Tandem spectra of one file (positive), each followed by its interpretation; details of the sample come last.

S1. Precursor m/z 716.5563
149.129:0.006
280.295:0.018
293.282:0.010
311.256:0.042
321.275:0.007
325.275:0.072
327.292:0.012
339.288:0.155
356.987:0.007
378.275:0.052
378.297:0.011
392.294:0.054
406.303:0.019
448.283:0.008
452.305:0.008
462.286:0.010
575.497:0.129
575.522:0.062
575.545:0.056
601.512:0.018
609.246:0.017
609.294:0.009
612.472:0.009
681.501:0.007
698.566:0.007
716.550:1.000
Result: Formula candidates: C42H74N3O6+ 0.12. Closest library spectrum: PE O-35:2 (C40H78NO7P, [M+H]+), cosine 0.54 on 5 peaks; too weak to name it. RT 7.4 min.

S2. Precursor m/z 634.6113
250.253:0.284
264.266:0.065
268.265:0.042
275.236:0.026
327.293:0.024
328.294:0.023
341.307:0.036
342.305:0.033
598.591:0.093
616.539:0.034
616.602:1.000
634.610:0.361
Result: Likely formula C41H79NO3 ([M+H]+, ion C41H80NO3+). RT 8.2 min.
Annotated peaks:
634.610 C41H80NO3+ (precursor)
616.602 C41H78NO2+
598.591 C41H76NO+
268.265 C17H34NO+
250.253 C17H32N+

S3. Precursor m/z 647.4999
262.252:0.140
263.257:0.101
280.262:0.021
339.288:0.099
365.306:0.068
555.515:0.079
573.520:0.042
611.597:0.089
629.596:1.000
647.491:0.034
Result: Ion formula C38H72KO5+; adduct and structure open. Another ion of the same compound would help confirm this. RT 8.2 min.

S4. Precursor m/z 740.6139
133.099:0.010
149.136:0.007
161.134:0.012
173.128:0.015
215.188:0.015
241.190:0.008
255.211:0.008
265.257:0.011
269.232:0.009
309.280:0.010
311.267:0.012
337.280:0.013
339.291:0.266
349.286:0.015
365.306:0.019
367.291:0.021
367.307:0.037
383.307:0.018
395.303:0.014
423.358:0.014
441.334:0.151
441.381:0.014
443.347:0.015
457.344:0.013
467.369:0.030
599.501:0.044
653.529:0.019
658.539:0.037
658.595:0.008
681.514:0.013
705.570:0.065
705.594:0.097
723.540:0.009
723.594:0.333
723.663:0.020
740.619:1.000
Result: Best ion formula, uncertain: C47H82NO5+. This scan alone may not settle the call. RT 8.2 min.
Annotated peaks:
740.619 C47H82NO5+ (precursor)
723.594 C47H79O5+
658.539 C41H72NO5+
599.501 C39H67O4+
441.334 C29H45O3+
365.306 C23H41O3+
339.291 C24H37N+•

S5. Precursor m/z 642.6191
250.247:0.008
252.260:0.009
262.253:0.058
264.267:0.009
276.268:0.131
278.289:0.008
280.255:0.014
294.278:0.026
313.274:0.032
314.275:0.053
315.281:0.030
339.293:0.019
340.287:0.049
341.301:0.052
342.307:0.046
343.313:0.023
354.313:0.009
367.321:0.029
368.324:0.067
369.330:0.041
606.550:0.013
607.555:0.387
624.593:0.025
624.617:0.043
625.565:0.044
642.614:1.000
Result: Ion formula C43H80NO2+; adduct and structure open. Another ion of the same compound would help confirm this. RT 8.4 min.

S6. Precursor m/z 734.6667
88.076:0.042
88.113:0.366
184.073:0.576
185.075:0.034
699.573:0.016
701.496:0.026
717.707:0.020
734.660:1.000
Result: Small ions: 88.113 C5H14N+, 88.076 C4H10NO+. Formula: undetermined. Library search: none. RT 8.4 min.

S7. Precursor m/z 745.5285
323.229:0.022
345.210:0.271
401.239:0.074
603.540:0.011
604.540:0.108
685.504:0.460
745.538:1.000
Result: Neutral losses: C2H4O2 to 685.504. Formula candidates: C43H74N2O6P+ 0.10. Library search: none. RT 8.4 min.

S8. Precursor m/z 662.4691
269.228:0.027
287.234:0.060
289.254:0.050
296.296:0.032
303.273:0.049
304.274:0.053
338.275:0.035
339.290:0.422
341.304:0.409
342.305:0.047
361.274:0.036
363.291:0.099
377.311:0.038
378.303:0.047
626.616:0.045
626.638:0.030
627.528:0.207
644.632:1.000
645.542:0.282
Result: Best ion formula, uncertain: C31H68NO13+. This spectrum alone may not be enough to confirm it. RT 8.5 min.

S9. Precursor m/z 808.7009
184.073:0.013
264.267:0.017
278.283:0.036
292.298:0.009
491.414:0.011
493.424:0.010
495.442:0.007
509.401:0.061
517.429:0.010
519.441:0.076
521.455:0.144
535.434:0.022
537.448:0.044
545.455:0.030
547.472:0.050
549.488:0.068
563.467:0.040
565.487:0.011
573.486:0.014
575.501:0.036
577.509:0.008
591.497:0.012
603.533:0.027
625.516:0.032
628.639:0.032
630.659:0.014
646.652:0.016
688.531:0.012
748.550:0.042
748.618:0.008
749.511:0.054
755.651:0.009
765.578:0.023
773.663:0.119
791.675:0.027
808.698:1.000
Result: Best ion formula, uncertain: C49H94NO7+. Another ion of the same compound would help confirm this. RT 8.6 min.
Annotated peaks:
808.698 C49H94NO7+ (precursor)
791.675 C49H91O7+
773.663 C49H89O6+
755.651 C49H87O5+
646.652 C43H84NO2+
628.639 C43H82NO+
603.533 C39H71O4+
591.497 C37H67O5+
575.501 C37H67O4+
563.467 C35H63O5+
549.488 C35H65O4+
547.472 C35H63O4+
535.434 C33H59O5+
521.455 C33H61O4+
519.441 C33H59O4+
495.442 C31H59O4+
493.424 C31H57O4+
292.298 C20H38N+
278.283 C19H36N+
264.267 C18H34N+

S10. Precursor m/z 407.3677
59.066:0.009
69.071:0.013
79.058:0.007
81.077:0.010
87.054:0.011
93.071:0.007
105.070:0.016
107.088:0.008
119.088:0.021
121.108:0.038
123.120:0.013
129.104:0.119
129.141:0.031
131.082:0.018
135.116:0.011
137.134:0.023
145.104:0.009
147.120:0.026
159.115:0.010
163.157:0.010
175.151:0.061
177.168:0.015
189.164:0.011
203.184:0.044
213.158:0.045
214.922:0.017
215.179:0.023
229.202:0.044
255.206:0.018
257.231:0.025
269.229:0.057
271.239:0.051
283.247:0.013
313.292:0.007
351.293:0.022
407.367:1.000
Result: Small ions: 135.116 C10H15+, 105.070 C8H9+, 69.071 C5H9+. Formula: undetermined. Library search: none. RT 8.8 min.

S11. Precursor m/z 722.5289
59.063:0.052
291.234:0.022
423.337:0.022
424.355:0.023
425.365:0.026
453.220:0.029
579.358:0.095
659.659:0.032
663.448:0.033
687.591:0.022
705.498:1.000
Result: Best ion formula, uncertain: C45H73NO4P+. RT 8.8 min.
Chance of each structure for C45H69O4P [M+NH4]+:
tris(4-nonylphenyl) phosphate, CCCCCCCCCc1ccc(OP(=O)(Oc2ccc(CCCCCCCCC)cc2)Oc2ccc(CCCCCCCCC)cc2)cc1: 20%
tris(2-nonylphenyl) phosphate, CCCCCCCCCc1ccccc1OP(=O)(Oc1ccccc1CCCCCCCCC)Oc1ccccc1CCCCCCCCC: 5%
(3-nonylphenyl) bis(4-nonylphenyl) phosphate, CCCCCCCCCc1ccc(OP(=O)(Oc2ccc(CCCCCCCCC)cc2)Oc2cccc(CCCCCCCCC)c2)cc1: 3%
CC(C)CCCCCCc1ccc(OP(=O)(Oc2ccc(CCCCCCC(C)C)cc2)Oc2ccc(CCCCCCC(C)C)cc2)cc1 (in silico): 3%
none of these: 69%
Annotated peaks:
705.498 C45H70O4P+
579.358 C36H52O4P+

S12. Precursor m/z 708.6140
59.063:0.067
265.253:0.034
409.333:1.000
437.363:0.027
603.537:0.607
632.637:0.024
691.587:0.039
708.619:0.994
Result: Formula: undetermined. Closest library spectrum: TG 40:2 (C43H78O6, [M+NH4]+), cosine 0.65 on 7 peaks; too weak to name it. RT 8.9 min.

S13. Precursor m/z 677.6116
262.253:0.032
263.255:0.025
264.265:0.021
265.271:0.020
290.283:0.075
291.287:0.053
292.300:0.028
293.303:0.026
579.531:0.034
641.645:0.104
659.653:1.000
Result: Best ion formula, uncertain: C43H81O5+. Some main peaks are unassigned, so the spectrum may be mixed. RT 9.0 min.

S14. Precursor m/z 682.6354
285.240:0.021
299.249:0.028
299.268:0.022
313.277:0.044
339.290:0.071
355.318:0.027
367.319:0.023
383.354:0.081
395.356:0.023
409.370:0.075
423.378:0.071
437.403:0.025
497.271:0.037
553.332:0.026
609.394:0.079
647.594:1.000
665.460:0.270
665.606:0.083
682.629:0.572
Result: Likely formula C42H80O5 ([M+NH4]+, ion C42H84NO5+). This scan alone may not settle the call. RT 9.1 min.
Annotated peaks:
682.629 C42H84NO5+ (precursor)
665.606 C42H81O5+
647.594 C42H79O4+
339.290 C21H39O3+

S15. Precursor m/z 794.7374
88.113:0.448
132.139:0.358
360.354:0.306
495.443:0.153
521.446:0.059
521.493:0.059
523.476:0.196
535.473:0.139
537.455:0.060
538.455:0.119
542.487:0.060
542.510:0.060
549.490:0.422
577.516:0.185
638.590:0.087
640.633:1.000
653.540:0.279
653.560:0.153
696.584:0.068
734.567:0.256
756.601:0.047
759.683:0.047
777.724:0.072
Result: Small ions: 132.139 C7H18NO+, 88.113 C5H14N+. Formula: undetermined. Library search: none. RT 9.2 min.

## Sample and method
Study design: Huh-7 (HuH-7 Lok) hepatoma cells with stable overexpression or shRNA knockdown of NAFLD-associated genes (GCKR, PPP1R3B, TM6SF2) were lipid-starved and loaded with oleic acid. Untargeted lipidomics compares each modified line with its vector or non-targeting control.
Run type: pooled QC
Method: positive mode QTOF lipidomics
Dataset: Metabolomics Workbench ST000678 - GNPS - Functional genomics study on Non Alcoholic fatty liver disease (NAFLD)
